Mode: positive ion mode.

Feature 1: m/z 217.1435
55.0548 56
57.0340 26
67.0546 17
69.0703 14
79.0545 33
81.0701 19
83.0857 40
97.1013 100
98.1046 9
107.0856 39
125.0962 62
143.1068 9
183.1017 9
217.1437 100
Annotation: Tentatively the lipid MG 8:0;O (C11H22O5, [M+H-H2O]+). Eluted at 121 s.
Peak formulas, by exact mass: m/z 217.1437 precursor; m/z 183.1017 C10H15O3+ (loss of CH6O); m/z 143.1068 C8H15O2+ (loss of C3H6O2); m/z 125.0962 C8H13O+ (loss of C3H8O3); m/z 107.0856 C8H11+; m/z 97.1013 C7H13+; m/z 83.0857 C6H11+; m/z 81.0701 C6H9+; m/z 79.0545 C6H7+; m/z 69.0703 C5H9+; m/z 67.0546 C5H7+; m/z 57.0340 C3H5O+; m/z 55.0548 C4H7+

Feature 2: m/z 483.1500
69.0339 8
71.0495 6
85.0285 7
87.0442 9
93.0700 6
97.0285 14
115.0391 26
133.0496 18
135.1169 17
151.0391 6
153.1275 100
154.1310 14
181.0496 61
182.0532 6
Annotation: Tentatively 4-Hydroxy-2-methoxyphenol 1-O-(6-O-syringoyl)glucoside, COc1cc(O)ccc1OC1OC(COC(=O)c2cc(OC)c(O)c(OC)c2)C(O)C(O)C1O or a related isomer (C22H26O12, [M+H]+). Eluted at 129 s.
Possible structures for C22H26O12 [M+H]+ (probability): COc1cc(OC2OC(COC(=O)c3cc(OC)c(O)c(OC)c3)C(O)C(O)C2O)ccc1O: 13%; 4-Hydroxy-2-methoxyphenol 1-O-(6-O-syringoyl)glucoside, COc1cc(O)ccc1OC1OC(COC(=O)c2cc(OC)c(O)c(OC)c2)C(O)C(O)C1O: 7%; not listed: 80%
Peak formulas, by exact mass: m/z 181.0496 C9H9O4+; m/z 153.1275 C10H17O+; m/z 151.0391 C8H7O3+; m/z 135.1169 C10H15+; m/z 133.0496 C5H9O4+; m/z 115.0391 C5H7O3+; m/z 97.0285 C5H5O2+; m/z 93.0700 C7H9+; m/z 87.0442 C4H7O2+; m/z 85.0285 C4H5O2+; m/z 71.0495 C4H7O+; m/z 69.0339 C4H5O+

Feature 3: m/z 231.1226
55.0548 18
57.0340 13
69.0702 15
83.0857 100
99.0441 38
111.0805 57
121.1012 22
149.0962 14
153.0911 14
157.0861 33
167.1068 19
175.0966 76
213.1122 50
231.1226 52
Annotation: C11H19O5+; most likely C11H18O5 as [M+H]+. No structure assigned. Eluted at 119 s.
Possible structures for C11H18O5 [M+H]+ (probability): 8-(oxiran-2-ylmethoxy)-8-oxooctanoic acid, O=C(O)CCCCCCC(=O)OCC1CO1: 28%; not listed: 72%
Peak formulas, by exact mass: m/z 231.1226 precursor; m/z 213.1122 C11H17O4+ (loss of H2O); m/z 175.0966 C8H15O4+ (loss of C3H4O); m/z 167.1068 C10H15O2+ (loss of CH2O2 + H2O); m/z 157.0861 C8H13O3+ (loss of C3H6O2); m/z 153.0911 C9H13O2+ (loss of C2H6O3); m/z 149.0962 C10H13O+ (loss of CH6O4); m/z 121.1012 C9H13+; m/z 111.0805 C7H11O+; m/z 99.0441 C5H7O2+; m/z 83.0857 C6H11+; m/z 69.0702 C5H9+; m/z 57.0340 C3H5O+; m/z 55.0548 C4H7+

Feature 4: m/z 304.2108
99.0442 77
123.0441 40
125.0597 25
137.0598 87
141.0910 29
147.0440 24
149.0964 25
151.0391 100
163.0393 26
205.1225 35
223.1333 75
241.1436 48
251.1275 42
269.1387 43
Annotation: Unassigned. Eluted at 118 s.

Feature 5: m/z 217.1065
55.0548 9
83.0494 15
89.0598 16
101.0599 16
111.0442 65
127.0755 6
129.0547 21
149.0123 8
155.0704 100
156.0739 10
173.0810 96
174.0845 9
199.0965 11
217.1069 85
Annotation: Tentatively Lactone G (AA-DEG), O=C1CCCCC(=O)OCCOCCO1 (C10H16O5, [M+H]+). Eluted at 125 s.
Possible structures for C10H16O5 [M+H]+ (probability): Lactone G (AA-DEG), O=C1CCCCC(=O)OCCOCCO1: 61%; not listed: 39%
Peak formulas, by exact mass: m/z 217.1069 precursor; m/z 199.0965 C10H15O4+ (loss of H2O); m/z 173.0810 C8H13O4+ (loss of C2H4O); m/z 155.0704 C8H11O3+ (loss of C2H6O2); m/z 129.0547 C6H9O3+ (loss of C4H8O2); m/z 127.0755 C7H11O2+ (loss of C3H6O3); m/z 111.0442 C6H7O2+; m/z 101.0599 C5H9O2+; m/z 89.0598 C4H9O2+; m/z 83.0494 C5H7O+; m/z 55.0548 C4H7+

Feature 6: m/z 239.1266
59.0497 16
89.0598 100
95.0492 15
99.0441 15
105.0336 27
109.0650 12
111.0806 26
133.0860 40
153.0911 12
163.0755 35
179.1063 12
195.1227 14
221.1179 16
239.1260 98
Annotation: Candidate ion formulas, none certain: C13H19O4+, score 0.83. Top candidate: [M+H]+ of C13H18O4. Under C13H19O4+: fragment formulas: 221.1179 C13H17O3+, 179.1063 C11H15O2+, 163.0755 C10H11O2+, 153.0911 C9H13O2+, 133.0860 C6H13O3+, 111.0806 C7H11O+, 109.0650 C7H9O+, 105.0336 C7H5O+, 99.0441 C5H7O2+, 95.0492 C6H7O+, 89.0598 C4H9O2+, 59.0497 C3H7O+. Precursor loses C2H4O2 to 179.1063. Eluted at 121 s.

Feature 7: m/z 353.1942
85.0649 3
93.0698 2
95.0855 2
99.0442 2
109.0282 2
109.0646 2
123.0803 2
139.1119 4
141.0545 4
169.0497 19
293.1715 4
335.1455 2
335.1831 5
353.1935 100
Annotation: Best ion formula, uncertain: C17H30NaO6+. This scan alone may not settle the call. Eluted at 124 s.
Peak formulas, by exact mass: m/z 353.1935 precursor; m/z 335.1831 C17H28NaO5+ (loss of H2O); m/z 293.1715 C15H26NaO4+ (loss of C2H4O2); m/z 169.0497 C8H9O4+; m/z 141.0545 C7H9O3+; m/z 139.1119 C9H15O+; m/z 123.0803 C8H11O+; m/z 109.0646 C7H9O+; m/z 109.0282 C6H5O2+; m/z 99.0442 C5H7O2+; m/z 95.0855 C7H11+; m/z 93.0698 C7H9+; m/z 85.0649 C5H9O+

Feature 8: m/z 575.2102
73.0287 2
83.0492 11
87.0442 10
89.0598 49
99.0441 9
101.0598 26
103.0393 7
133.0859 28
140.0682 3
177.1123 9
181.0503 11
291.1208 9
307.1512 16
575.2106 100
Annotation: [M+Na]+ of C27H36O12; probably Lyoniside, COc1cc(C2c3c(cc(OC)c(O)c3OC)CC(CO)C2COC2OCC(O)C(O)C2O)cc(OC)c1O or a near isomer. Eluted at 127 s.
Possible structures for C27H36O12 [M+Na]+ (probability): Lyoniside, COc1cc(C2c3c(cc(OC)c(O)c3OC)CC(CO)C2COC2OCC(O)C(O)C2O)cc(OC)c1O: 35%; not listed: 65%
Peak formulas, by exact mass: m/z 575.2106 precursor; m/z 307.1512 C15H24NaO5+; m/z 291.1208 C14H20NaO5+; m/z 181.0503 C9H9O4+; m/z 177.1123 C8H17O4+; m/z 133.0859 C6H13O3+; m/z 103.0393 C4H7O3+; m/z 101.0598 C5H9O2+; m/z 99.0441 C5H7O2+; m/z 89.0598 C4H9O2+; m/z 87.0442 C4H7O2+; m/z 83.0492 C5H7O+; m/z 73.0287 C3H5O2+

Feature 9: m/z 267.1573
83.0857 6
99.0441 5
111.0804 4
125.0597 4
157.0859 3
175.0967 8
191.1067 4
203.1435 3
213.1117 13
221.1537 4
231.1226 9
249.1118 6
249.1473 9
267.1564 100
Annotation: Best ion formula, uncertain: C13H24NaO4+. This scan alone may not settle the call. Eluted at 119 s.
Peak formulas, by exact mass: m/z 267.1564 precursor; m/z 249.1473 C13H22NaO3+ (loss of H2O); m/z 175.0967 C8H15O4+ (loss of C5H9Na); m/z 157.0859 C8H13O3+; m/z 125.0597 C7H9O2+; m/z 111.0804 C7H11O+; m/z 99.0441 C5H7O2+; m/z 83.0857 C6H11+

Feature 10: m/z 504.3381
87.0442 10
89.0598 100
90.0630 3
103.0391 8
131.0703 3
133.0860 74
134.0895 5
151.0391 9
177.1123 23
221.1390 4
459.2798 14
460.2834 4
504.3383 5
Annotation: Tentatively CCOCCOCCOCCOCCOCCOCCOCCOCCOCCOCCO (C22H46O11, [M+NH4]+). Eluted at 119 s.
Possible structures for C22H46O11 [M+NH4]+ (probability): CCOCCOCCOCCOCCOCCOCCOCCOCCOCCOCCO: 63%; OCCOCCOCCOCCOCCCCOCCOCCOCCOCCOCCO: 3%; not listed: 34%
Peak formulas, by exact mass: m/z 504.3383 precursor; m/z 459.2798 C20H43O11+ (loss of C2H7N); m/z 221.1390 C10H21O5+; m/z 177.1123 C8H17O4+; m/z 151.0391 C8H7O3+; m/z 133.0860 C6H13O3+; m/z 103.0391 C4H7O3+; m/z 89.0598 C4H9O2+; m/z 87.0442 C4H7O2+

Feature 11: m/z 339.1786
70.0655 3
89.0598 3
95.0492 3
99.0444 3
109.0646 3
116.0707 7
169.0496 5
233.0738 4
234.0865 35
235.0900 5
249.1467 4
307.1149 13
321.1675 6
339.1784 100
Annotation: C16H28NaO6+; most likely C16H28O6 as [M+Na]+. No structure assigned. This scan alone may not settle the call. Eluted at 125 s.
Peak formulas, by exact mass: m/z 339.1784 precursor; m/z 321.1675 C16H26NaO5+ (loss of H2O); m/z 249.1467 C13H22NaO3+ (loss of C3H6O3); m/z 169.0496 C8H9O4+; m/z 109.0646 C7H9O+; m/z 99.0444 C5H7O2+; m/z 95.0492 C6H7O+; m/z 89.0598 C4H9O2+

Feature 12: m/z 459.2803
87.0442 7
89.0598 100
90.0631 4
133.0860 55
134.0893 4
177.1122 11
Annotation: [M+H]+ of C20H42O11, probably decaethylene glycol, OCCOCCOCCOCCOCCOCCOCCOCCOCCOCCO. Eluted at 118 s.
Possible structures for C20H42O11 [M+H]+ (probability): decaethylene glycol, OCCOCCOCCOCCOCCOCCOCCOCCOCCOCCO: 78%; not listed: 22%
Peak formulas, by exact mass: m/z 177.1122 C8H17O4+ from *CCOCCOCCOCCO; m/z 133.0860 C6H13O3+ from *CCOCCOCCO; m/z 89.0598 C4H9O2+ from *CCOCCO; m/z 87.0442 C4H7O2+

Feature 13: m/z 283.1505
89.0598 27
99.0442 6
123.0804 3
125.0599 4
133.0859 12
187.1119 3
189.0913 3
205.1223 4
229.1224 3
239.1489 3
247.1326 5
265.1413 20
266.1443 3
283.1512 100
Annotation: Best ion formula, uncertain: C13H24NaO5+. This scan alone may not settle the call. Eluted at 119 s.
Peak formulas, by exact mass: m/z 283.1512 precursor; m/z 265.1413 C13H22NaO4+ (loss of H2O); m/z 205.1223 C13H17O2+ (loss of H7NaO3); m/z 187.1119 C13H15O+ (loss of H9NaO4); m/z 133.0859 C6H13O3+; m/z 125.0599 C7H9O2+; m/z 123.0804 C8H11O+; m/z 99.0442 C5H7O2+; m/z 89.0598 C4H9O2+

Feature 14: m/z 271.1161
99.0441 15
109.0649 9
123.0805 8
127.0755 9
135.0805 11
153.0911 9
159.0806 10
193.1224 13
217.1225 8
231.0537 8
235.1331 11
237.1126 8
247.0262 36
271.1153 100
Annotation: Unknown. Eluted at 120 s.

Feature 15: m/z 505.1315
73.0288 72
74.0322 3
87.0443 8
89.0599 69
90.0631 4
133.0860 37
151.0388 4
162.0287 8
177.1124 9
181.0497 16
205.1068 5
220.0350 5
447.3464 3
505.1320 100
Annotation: Tentatively 4-Hydroxy-2-methoxyphenol 1-O-(6-O-syringoyl)glucoside, COc1cc(O)ccc1OC1OC(COC(=O)c2cc(OC)c(O)c(OC)c2)C(O)C(O)C1O or a related isomer (C22H26O12, [M+Na]+). Eluted at 129 s.
Possible structures for C22H26O12 [M+Na]+ (probability): 4-Hydroxy-2-methoxyphenol 1-O-(6-O-syringoyl)glucoside, COc1cc(O)ccc1OC1OC(COC(=O)c2cc(OC)c(O)c(OC)c2)C(O)C(O)C1O: 18%; COc1cc(OC2OC(COC(=O)c3cc(OC)c(O)c(OC)c3)C(O)C(O)C2O)ccc1O: 12%; not listed: 70%
Peak formulas, by exact mass: m/z 505.1320 precursor; m/z 205.1068 C9H17O5+; m/z 181.0497 C9H9O4+; m/z 177.1124 C8H17O4+; m/z 162.0287 C7H7NaO3+•; m/z 151.0388 C8H7O3+; m/z 133.0860 C6H13O3+; m/z 89.0599 C4H9O2+; m/z 87.0443 C4H7O2+; m/z 73.0288 C3H5O2+

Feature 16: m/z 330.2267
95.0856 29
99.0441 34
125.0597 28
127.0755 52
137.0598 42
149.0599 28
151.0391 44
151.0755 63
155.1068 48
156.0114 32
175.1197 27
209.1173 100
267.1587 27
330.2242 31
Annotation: Best ion formula, uncertain: C17H32NO5+. Eluted at 128 s.
Peak formulas, by exact mass: m/z 330.2242 precursor; m/z 267.1587 C15H23O4+ (loss of C2H9NO); m/z 155.1068 C9H15O2+; m/z 151.0755 C9H11O2+; m/z 151.0391 C8H7O3+; m/z 149.0599 C9H9O2+; m/z 137.0598 C8H9O2+; m/z 127.0755 C7H11O2+; m/z 125.0597 C7H9O2+; m/z 99.0441 C5H7O2+; m/z 95.0856 C7H11+

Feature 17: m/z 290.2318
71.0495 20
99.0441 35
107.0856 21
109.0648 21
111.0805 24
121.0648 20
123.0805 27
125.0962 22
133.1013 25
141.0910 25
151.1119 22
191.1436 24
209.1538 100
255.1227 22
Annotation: C15H32NO4+; most likely C15H28O4 as [M+NH4]+. No structure assigned. Eluted at 123 s.
Peak formulas, by exact mass: m/z 209.1538 C13H21O2+ (loss of C2H11NO2); m/z 191.1436 C13H19O+ (loss of C2H13NO3); m/z 151.1119 C10H15O+; m/z 141.0910 C8H13O2+; m/z 133.1013 C10H13+; m/z 125.0962 C8H13O+; m/z 123.0805 C8H11O+; m/z 121.0648 C8H9O+; m/z 111.0805 C7H11O+; m/z 109.0648 C7H9O+; m/z 107.0856 C8H11+; m/z 99.0441 C5H7O2+; m/z 71.0495 C4H7O+

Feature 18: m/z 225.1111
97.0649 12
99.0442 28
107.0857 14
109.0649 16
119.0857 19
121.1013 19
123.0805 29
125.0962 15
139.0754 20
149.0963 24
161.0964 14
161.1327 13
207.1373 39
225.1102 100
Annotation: Small ions: 121.1013 C9H13+, 119.0857 C9H11+, 107.0857 C8H11+. Eluted at 118 s.

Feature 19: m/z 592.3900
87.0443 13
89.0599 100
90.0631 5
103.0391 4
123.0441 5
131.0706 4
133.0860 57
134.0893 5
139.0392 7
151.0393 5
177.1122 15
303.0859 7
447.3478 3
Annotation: C26H58NO13+; most likely C26H54O13 as [M+NH4]+. No structure assigned. Eluted at 126 s.
Possible structures for C26H54O13 [M+NH4]+ (probability): CCOCCOCCOCCOCCOCCOCCOCCOCCOCCOCCOCCOCCO: 43%; OCCOCCOCCOCCOCCOCCCCOCCOCCOCCOCCOCCOCCO: 5%; not listed: 52%
Peak formulas, by exact mass: m/z 177.1122 C8H17O4+; m/z 151.0393 C8H7O3+; m/z 139.0392 C7H7O3+; m/z 133.0860 C6H13O3+; m/z 131.0706 C6H11O3+; m/z 123.0441 C7H7O2+; m/z 103.0391 C4H7O3+; m/z 89.0599 C4H9O2+; m/z 87.0443 C4H7O2+

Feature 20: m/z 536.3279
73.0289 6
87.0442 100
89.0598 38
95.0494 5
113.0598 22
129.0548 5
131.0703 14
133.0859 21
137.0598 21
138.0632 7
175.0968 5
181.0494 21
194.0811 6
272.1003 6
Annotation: C22H50NO13+; most likely C22H46O13 as [M+NH4]+. No structure assigned. Eluted at 118 s.
Peak formulas, by exact mass: m/z 194.0811 C10H12NO3+; m/z 181.0494 C9H9O4+; m/z 175.0968 C8H15O4+; m/z 137.0598 C8H9O2+; m/z 133.0859 C6H13O3+; m/z 131.0703 C6H11O3+; m/z 129.0548 C6H9O3+; m/z 113.0598 C6H9O2+; m/z 95.0494 C6H7O+; m/z 89.0598 C4H9O2+; m/z 87.0442 C4H7O2+; m/z 73.0289 C3H5O2+

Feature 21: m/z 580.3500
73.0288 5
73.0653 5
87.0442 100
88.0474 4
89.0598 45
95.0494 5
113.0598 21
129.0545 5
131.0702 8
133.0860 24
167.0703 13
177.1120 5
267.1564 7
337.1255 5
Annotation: Best ion formula, uncertain: C24H54NO14+. Class: Organooxygen compounds. Eluted at 122 s.
Possible structures for C24H50O14 [M+NH4]+ (probability): OCCOCCOCCOCCOCCOCCOCCOCCOCCOCCOCCOCCOO: 20%; OCCOCCOCCOCCOCCOCCOOCCOCCOCCOCCOCCOCCO: 4%; not listed: 76%
Peak formulas, by exact mass: m/z 177.1120 C8H17O4+; m/z 167.0703 C9H11O3+; m/z 133.0860 C6H13O3+; m/z 131.0702 C6H11O3+; m/z 129.0545 C6H9O3+; m/z 113.0598 C6H9O2+; m/z 95.0494 C6H7O+; m/z 89.0598 C4H9O2+; m/z 87.0442 C4H7O2+; m/z 73.0653 C4H9O+; m/z 73.0288 C3H5O2+

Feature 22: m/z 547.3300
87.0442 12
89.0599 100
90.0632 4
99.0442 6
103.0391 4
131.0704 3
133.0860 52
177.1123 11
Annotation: [M+H]+ of C24H50O13, probably dodecaethylene glycol, OCCOCCOCCOCCOCCOCCOCCOCCOCCOCCOCCOCCO. Eluted at 126 s.
Possible structures for C24H50O13 [M+H]+ (probability): dodecaethylene glycol, OCCOCCOCCOCCOCCOCCOCCOCCOCCOCCOCCOCCO: 83%; not listed: 17%
Peak formulas, by exact mass: m/z 177.1123 C8H17O4+ from *CCOCCOCCOCCO; m/z 133.0860 C6H13O3+ from *CCOCCOCCO; m/z 103.0391 C4H7O3+; m/z 99.0442 C5H7O2+; m/z 89.0599 C4H9O2+ from *CCOCCO; m/z 87.0442 C4H7O2+

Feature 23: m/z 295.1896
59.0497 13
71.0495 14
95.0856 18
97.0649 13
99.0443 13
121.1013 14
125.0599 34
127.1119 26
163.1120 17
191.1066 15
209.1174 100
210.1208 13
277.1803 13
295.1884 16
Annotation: C17H27O4+; most likely C17H26O4 as [M+H]+. No structure assigned. Eluted at 125 s.
Peak formulas, by exact mass: m/z 295.1884 precursor; m/z 277.1803 C17H25O3+ (loss of H2O); m/z 209.1174 C12H17O3+ (loss of C5H10O); m/z 191.1066 C12H15O2+; m/z 163.1120 C11H15O+; m/z 127.1119 C8H15O+; m/z 125.0599 C7H9O2+; m/z 121.1013 C9H13+; m/z 99.0443 C5H7O2+; m/z 97.0649 C6H9O+; m/z 95.0856 C7H11+; m/z 71.0495 C4H7O+; m/z 59.0497 C3H7O+

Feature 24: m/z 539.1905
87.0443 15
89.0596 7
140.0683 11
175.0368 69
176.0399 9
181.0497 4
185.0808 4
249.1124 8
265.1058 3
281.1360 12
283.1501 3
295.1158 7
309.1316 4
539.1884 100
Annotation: Best ion formula, uncertain: C27H32NaO10+. This ion alone may not settle the call. Eluted at 119 s.
Peak formulas, by exact mass: m/z 539.1884 precursor; m/z 309.1316 C14H22NaO6+; m/z 295.1158 C13H20NaO6+; m/z 281.1360 C13H22NaO5+; m/z 249.1124 C14H17O4+; m/z 185.0808 C9H13O4+; m/z 181.0497 C9H9O4+; m/z 175.0368 C8H8NaO3+; m/z 89.0596 C4H9O2+; m/z 87.0443 C4H7O2+

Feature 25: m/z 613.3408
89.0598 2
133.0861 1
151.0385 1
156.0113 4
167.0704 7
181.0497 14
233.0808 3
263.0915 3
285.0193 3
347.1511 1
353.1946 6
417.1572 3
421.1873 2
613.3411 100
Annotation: [M+Na]+ of C26H54O14, probably HO-PEG13-OH, OCCOCCOCCOCCOCCOCCOCCOCCOCCOCCOCCOCCOCCO. This ion alone may not settle the call. Eluted at 128 s.
Peak formulas, by exact mass: m/z 613.3411 precursor; m/z 263.0915 C14H15O5+; m/z 233.0808 C13H13O4+; m/z 181.0497 C9H9O4+; m/z 167.0704 C9H11O3+; m/z 151.0385 C8H7O3+; m/z 133.0861 C6H13O3+ from *CCOCCOCCO; m/z 89.0598 C4H9O2+ from *CCOCCO

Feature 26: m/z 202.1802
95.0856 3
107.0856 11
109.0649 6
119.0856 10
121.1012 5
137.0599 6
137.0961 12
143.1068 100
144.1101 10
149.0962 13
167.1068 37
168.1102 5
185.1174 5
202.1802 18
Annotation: Tentatively Hexanoylcholine, CCCCCC(=O)OCC[N+](C)(C)C (C11H24NO2, [M]+). Eluted at 125 s.
Possible structures for C11H24NO2 [M]+ (probability): Hexanoylcholine, CCCCCC(=O)OCC[N+](C)(C)C: 60%; not listed: 40%
Peak formulas, by exact mass: m/z 202.1802 precursor; m/z 143.1068 C8H15O2+ (loss of C3H9N); m/z 121.1012 C9H13+ (loss of C2H11NO2); m/z 109.0649 C7H9O+ (loss of C4H15NO); m/z 107.0856 C8H11+ (loss of C3H13NO2)

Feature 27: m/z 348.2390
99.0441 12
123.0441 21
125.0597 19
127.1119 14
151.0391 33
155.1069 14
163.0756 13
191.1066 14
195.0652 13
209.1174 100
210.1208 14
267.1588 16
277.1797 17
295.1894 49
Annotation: C17H34NO6+; most likely C17H30O6 as [M+NH4]+. No structure assigned. Eluted at 121 s.
Peak formulas, by exact mass: m/z 295.1894 C17H27O4+ (loss of 2 H2O + NH3); m/z 277.1797 C17H25O3+ (loss of H9NO3); m/z 267.1588 C15H23O4+ (loss of C2H11NO2); m/z 191.1066 C12H15O2+; m/z 163.0756 C10H11O2+; m/z 155.1069 C9H15O2+; m/z 151.0391 C8H7O3+; m/z 127.1119 C8H15O+; m/z 125.0597 C7H9O2+; m/z 123.0441 C7H7O2+; m/z 99.0441 C5H7O2+

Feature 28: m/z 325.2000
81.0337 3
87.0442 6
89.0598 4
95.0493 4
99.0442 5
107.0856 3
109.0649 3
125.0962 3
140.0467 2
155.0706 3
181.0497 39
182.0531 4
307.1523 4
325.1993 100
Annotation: Composition C18H29O5+; not identified further. This scan alone may not settle the call. Eluted at 127 s.
Peak formulas, by exact mass: m/z 325.1993 precursor; m/z 181.0497 C9H9O4+; m/z 155.0706 C8H11O3+; m/z 125.0962 C8H13O+; m/z 109.0649 C7H9O+; m/z 107.0856 C8H11+; m/z 99.0442 C5H7O2+; m/z 95.0493 C6H7O+; m/z 87.0442 C4H7O2+; m/z 81.0337 C5H5O+

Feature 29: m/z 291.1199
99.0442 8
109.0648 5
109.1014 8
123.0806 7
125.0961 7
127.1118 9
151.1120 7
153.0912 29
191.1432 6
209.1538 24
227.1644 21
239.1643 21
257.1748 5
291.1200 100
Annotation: C14H20NaO5+; most likely C14H20O5 as [M+Na]+. No structure assigned. Eluted at 129 s.
Peak formulas, by exact mass: m/z 291.1200 precursor; m/z 153.0912 C9H13O2+; m/z 151.1120 C10H15O+; m/z 127.1118 C8H15O+; m/z 125.0961 C8H13O+; m/z 123.0806 C8H11O+; m/z 109.1014 C8H13+; m/z 109.0648 C7H9O+; m/z 99.0442 C5H7O2+

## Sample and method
Organism or sample type: Homo sapiens
Mass spectrometer: Q Exactive
Time: day 4
Material: feces
Method: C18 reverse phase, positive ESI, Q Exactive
Extract: ethanol-water (9:1)
